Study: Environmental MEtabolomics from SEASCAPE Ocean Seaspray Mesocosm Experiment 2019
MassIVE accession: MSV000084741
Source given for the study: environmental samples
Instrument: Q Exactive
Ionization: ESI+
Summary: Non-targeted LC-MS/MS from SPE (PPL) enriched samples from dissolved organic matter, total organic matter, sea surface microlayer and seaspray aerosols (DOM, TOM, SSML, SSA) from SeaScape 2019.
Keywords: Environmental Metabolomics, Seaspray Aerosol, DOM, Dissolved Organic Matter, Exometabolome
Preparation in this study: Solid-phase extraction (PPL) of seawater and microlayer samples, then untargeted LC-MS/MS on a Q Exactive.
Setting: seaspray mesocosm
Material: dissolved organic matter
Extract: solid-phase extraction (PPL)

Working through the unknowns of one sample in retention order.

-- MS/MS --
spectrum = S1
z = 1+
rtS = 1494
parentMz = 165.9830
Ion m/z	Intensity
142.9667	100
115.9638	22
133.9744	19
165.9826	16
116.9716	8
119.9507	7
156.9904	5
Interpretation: Reads as inorganic or metal-containing ion. Confidence 0.80.

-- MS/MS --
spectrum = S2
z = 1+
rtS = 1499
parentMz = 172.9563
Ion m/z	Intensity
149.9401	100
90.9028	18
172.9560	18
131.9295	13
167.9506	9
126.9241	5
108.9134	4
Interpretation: Reads as inorganic or metal-containing ion. Confidence 0.80.

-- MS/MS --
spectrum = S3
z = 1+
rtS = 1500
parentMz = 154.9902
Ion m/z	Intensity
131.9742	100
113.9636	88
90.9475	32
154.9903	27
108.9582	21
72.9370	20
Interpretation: Reads as inorganic or metal-containing ion. Confidence 0.80.

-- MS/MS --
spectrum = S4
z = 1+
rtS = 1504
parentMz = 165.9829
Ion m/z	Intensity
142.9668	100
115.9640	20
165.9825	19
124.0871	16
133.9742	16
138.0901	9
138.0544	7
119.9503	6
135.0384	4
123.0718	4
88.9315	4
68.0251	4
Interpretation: Reads as inorganic or metal-containing ion. Confidence 0.80.

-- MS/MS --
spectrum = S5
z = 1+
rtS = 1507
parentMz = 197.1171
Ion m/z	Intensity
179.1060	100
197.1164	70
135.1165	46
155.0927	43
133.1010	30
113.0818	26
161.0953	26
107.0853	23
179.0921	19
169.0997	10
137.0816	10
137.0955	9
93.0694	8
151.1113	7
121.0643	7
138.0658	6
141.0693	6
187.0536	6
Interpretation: [M+H]+ of C11H16O3, probably Loliolide, CC1(C)CC(O)CC2(C)OC(=O)C=C12. Confidence 0.77.
Peaks:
- 197.1164 C11H17O3+ (precursor)
- 179.1060 C11H15O2+ loss of H2O
- 161.0953 C11H13O+ loss of 2 H2O
- 151.1113 C10H15O+ loss of CH2O2
- 137.0955 C9H13O+ loss of C2H4O2
- 135.1165 C10H15+ loss of CH2O3
- 133.1010 C10H13+ loss of CH2O2 + H2O
- 121.0643 C8H9O+ loss of C3H8O2
- 107.0853 C8H11+ loss of C3H6O3
- 93.0694 C7H9+
Chance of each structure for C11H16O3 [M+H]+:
- Loliolide, CC1(C)CC(O)CC2(C)OC(=O)C=C12: 0.77
- other: 0.23

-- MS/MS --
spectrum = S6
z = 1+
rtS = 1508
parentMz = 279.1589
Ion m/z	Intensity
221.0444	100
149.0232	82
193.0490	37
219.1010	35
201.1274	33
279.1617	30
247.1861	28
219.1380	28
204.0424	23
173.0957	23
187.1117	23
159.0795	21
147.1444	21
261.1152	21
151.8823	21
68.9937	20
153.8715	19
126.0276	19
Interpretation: Likely formula C16H22O4 ([M+H]+, ion C16H23O4+).

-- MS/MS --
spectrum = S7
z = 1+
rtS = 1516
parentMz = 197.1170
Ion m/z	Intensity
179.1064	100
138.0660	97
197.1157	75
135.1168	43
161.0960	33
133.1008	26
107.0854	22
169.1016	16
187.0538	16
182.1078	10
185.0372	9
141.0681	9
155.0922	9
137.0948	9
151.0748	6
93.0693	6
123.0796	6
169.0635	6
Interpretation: Tentatively Loliolide, CC1(C)CC(O)CC2(C)OC(=O)C=C12 or a related isomer (C11H16O3, [M+H]+). Confidence 0.62.
Peaks:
- 197.1157 C11H17O3+ (precursor)
- 179.1064 C11H15O2+ loss of H2O
- 161.0960 C11H13O+ loss of 2 H2O
- 151.0748 C9H11O2+ loss of C2H6O
- 135.1168 C10H15+ loss of CH2O3
- 133.1008 C10H13+ loss of CH2O2 + H2O
- 123.0796 C8H11O+ loss of C3H6O2
- 107.0854 C8H11+ loss of C3H6O3
- 93.0693 C7H9+
Chance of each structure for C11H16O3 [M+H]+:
- Loliolide, CC1(C)CC(O)CC2(C)OC(=O)C=C12: 0.35
- Cancrolide B, CC=CCC1=C(CC(C)O)C(=O)OC1: 0.05
- 4-hydroxy-4-methyl-2-(1-hexenyl)-2-butenolide, CCCCC=CC1=CC(C)(O)OC1=O: 0.04
- other: 0.56

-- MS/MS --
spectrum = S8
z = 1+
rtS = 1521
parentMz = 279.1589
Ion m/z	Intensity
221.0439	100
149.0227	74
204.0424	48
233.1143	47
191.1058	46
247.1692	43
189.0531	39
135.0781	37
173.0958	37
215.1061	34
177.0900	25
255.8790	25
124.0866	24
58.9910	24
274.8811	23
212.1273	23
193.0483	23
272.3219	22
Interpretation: Likely formula C16H22O4 ([M+H]+, ion C16H23O4+).
